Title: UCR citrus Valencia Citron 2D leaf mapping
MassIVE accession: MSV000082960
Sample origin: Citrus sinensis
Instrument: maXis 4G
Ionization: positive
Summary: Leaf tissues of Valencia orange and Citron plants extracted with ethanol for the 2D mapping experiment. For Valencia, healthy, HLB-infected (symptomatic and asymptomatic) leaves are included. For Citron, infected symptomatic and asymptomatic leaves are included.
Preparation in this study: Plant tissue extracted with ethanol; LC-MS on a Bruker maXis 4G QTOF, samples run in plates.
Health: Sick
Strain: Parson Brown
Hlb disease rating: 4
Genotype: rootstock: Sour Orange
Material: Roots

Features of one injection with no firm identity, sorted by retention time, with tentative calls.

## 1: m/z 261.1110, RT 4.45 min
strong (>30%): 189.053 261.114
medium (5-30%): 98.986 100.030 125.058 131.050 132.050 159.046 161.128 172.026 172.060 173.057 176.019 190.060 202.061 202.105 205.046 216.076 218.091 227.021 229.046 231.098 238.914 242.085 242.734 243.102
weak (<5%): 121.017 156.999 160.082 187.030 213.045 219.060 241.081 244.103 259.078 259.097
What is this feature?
Likely formula C15H16O4 ([M+H]+, ion C15H17O4+). Likely class: Coumarins and derivatives. (p = 0.83).
Candidates, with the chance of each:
  Isomeranzin, COc1ccc2ccc(=O)oc2c1CC(=O)C(C)C as [M+H]+: 18%
  Meranzin, COc1ccc2ccc(=O)oc2c1CC(O)C(C)(C)O as [M+H-H2O]+: 10%
  Auraptenol, C=C(C)C(O)Cc1c(OC)ccc2ccc(=O)oc12 as [M+H]+: 7%
  other: 65%
Peak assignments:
  261.114 C15H17O4+ precursor
  243.102 C15H15O3+ (loss of H2O)
  189.053 C11H9O3+ (loss of C4H8O)
  131.050 C9H7O+
  125.058 C7H9O2+

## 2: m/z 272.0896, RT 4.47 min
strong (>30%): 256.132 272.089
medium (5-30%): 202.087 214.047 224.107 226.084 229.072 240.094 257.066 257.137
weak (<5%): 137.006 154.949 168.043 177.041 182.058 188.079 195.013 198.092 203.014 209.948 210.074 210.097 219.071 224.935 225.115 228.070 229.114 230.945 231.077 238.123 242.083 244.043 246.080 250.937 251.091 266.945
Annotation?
Composition C15H14NO4+; not identified further. This scan alone may not settle the call.

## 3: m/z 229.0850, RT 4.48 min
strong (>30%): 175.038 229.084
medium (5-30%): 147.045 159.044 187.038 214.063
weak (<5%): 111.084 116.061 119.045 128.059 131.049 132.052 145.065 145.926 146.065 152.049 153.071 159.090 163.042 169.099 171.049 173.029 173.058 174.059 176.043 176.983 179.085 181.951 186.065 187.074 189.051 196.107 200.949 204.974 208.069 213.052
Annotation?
Likely formula C14H12O3 ([M+H]+, ion C14H13O3+). Likely class: Coumarins and derivatives. (p = 0.80).
Candidates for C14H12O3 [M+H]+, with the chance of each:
  Seselin, CC1(C)C=Cc2c(ccc3ccc(=O)oc23)O1: 9%
  angenomalin, C=C(C)C1Cc2c(ccc3ccc(=O)oc23)O1: 7%
  other: 84%
Peak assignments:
  229.084 C14H13O3+ precursor
  187.074 C12H11O2+ (loss of C2H2O)
  187.038 C11H7O3+ (loss of C3H6)
  175.038 C10H7O3+ (loss of C4H6)
  159.044 C10H7O2+ (loss of C4H6O)
  153.071 C12H9+ (loss of C2H4O3)
  145.065 C10H9O+ (loss of C4H4O2)
  131.049 C9H7O+ (loss of C5H6O2)

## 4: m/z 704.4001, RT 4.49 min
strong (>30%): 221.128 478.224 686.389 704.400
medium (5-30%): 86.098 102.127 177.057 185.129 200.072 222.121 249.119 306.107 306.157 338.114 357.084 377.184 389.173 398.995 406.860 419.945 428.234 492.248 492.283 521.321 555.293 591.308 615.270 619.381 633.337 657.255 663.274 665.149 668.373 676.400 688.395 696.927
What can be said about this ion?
Likely formula C34H53N7O9 ([M+H]+, ion C34H54N7O9+). This scan alone may not settle the call. (p = 0.78).
Peak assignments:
  704.400 C34H54N7O9+ precursor
  686.389 C34H52N7O8+ (loss of H2O)
  676.400 C33H54N7O8+ (loss of CO)
  668.373 C34H50N7O7+ (loss of 2 H2O)
  633.337 C34H45N6O6+ (loss of H9NO3)
  619.381 C31H51N6O7+ (loss of C3H3NO2)
  591.308 C28H43N6O8+
  389.173 C14H25N6O7+
  249.119 C8H17N4O5+
  221.128 C12H17N2O2+
  185.129 C9H17N2O2+
  102.127 C6H16N+

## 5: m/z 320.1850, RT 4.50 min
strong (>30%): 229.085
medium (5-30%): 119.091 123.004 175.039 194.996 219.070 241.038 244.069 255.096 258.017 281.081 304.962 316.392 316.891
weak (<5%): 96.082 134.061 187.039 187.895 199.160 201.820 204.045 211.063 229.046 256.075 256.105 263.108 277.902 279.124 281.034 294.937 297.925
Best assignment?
Ion formula probably C18H26NO4+. This scan alone may not settle the call. Some main peaks are unassigned, so the spectrum may be mixed.

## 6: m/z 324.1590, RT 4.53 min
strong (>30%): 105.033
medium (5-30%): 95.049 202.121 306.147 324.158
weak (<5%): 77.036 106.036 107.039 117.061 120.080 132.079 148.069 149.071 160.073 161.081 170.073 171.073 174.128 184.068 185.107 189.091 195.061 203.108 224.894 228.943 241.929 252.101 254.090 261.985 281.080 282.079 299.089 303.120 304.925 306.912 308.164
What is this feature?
Ion formula probably C20H22NO3+. (p = 0.52).
Peak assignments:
  324.158 C20H22NO3+ precursor
  306.147 C20H20NO2+ (loss of H2O)
  202.121 C13H16NO+
  105.033 C7H5O+
  95.049 C6H7O+

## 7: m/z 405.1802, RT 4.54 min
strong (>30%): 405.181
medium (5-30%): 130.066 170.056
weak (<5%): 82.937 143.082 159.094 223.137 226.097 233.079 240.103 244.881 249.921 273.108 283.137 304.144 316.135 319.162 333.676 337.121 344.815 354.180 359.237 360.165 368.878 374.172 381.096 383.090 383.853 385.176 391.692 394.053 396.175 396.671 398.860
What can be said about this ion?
Ion formula probably C24H25N2O4+. This scan alone may not settle the call.

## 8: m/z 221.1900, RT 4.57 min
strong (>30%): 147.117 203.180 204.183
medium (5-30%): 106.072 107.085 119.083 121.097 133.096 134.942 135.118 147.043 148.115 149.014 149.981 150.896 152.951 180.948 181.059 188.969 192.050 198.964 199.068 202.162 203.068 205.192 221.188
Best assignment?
Likely formula C15H24O ([M+H]+, ion C15H25O+). (p = 0.73).
Candidates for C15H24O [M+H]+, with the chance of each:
  b-Caryophyllene oxide, C=C1CCC2OC2(C)CCC2C1CC2(C)C: 7%
  Salvial-4(14)-en-1-one, C=C1CCC(=O)C2(C)CCC(C(C)C)C2C1: 4%
  8alpha-3-Copaen-8-ol, CC1=CCC2C3C(C(C)C)C(O)CC2(C)C13: 3%
  other: 86%
Peak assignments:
  221.188 C15H25O+ precursor
  203.180 C15H23+ (loss of H2O)
  147.117 C11H15+ (loss of C4H10O)
  135.118 C10H15+ (loss of C5H10O)
  107.085 C8H11+

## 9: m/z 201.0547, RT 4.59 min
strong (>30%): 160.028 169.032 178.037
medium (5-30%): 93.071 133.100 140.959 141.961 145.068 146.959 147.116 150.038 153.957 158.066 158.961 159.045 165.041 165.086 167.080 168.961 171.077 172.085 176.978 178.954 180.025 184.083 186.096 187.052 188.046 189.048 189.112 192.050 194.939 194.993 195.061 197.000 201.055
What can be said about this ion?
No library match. Formula: undetermined. Precursor loses C2H2O to 159.045.

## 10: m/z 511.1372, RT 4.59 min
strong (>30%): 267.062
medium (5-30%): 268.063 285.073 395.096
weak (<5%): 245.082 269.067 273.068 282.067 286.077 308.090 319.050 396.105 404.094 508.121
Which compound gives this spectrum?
Ion formula probably C28H24NaO8+. (p = 0.67).
Peak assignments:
  245.082 C14H13O4+

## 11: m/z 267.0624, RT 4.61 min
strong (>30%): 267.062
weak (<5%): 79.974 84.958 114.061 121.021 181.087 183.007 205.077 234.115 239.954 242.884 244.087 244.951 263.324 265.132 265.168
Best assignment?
Ion formula probably C14H12NaO4+. This ion alone may not settle the call.

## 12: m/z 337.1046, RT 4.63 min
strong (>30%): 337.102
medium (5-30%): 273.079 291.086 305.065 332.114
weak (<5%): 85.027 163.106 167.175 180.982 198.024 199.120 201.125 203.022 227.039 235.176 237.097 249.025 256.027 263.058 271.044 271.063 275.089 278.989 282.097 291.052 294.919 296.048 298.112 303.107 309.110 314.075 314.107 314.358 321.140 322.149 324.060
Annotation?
Ion formula probably C18H18NaO5+. This ion alone may not settle the call.

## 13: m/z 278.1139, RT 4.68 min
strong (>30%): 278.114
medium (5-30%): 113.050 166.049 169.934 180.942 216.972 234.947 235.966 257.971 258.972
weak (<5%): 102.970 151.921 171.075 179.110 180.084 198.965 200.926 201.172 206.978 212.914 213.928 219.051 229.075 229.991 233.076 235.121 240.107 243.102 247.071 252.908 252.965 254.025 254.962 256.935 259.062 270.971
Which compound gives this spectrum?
Ion formula probably C16H17NNaO2+. This ion alone may not settle the call.

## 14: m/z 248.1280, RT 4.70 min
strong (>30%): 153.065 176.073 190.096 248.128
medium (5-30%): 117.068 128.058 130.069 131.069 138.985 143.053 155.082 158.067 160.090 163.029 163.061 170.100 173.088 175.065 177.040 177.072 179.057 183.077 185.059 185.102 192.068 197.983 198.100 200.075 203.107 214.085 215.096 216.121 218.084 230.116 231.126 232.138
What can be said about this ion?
Ion formula probably C14H18NO3+. Some main peaks are unassigned, so the spectrum may be mixed.

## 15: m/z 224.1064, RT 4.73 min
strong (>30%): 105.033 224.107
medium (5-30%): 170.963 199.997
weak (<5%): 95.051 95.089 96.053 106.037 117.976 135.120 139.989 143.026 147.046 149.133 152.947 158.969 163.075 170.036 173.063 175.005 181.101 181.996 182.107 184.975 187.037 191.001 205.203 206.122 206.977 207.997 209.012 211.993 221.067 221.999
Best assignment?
Composition C15H14NO+; not identified further. This scan alone may not settle the call. (p = 0.98).
Peak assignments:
  224.107 C15H14NO+ precursor
  105.033 C7H5O+

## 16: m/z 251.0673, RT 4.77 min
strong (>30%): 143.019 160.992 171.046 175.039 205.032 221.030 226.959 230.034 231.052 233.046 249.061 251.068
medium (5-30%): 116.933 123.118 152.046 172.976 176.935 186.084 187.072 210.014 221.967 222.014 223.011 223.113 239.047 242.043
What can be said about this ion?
Composition C14H12NaO3+; not identified further. This ion alone may not settle the call. Some main peaks are unassigned, so the spectrum may be mixed.
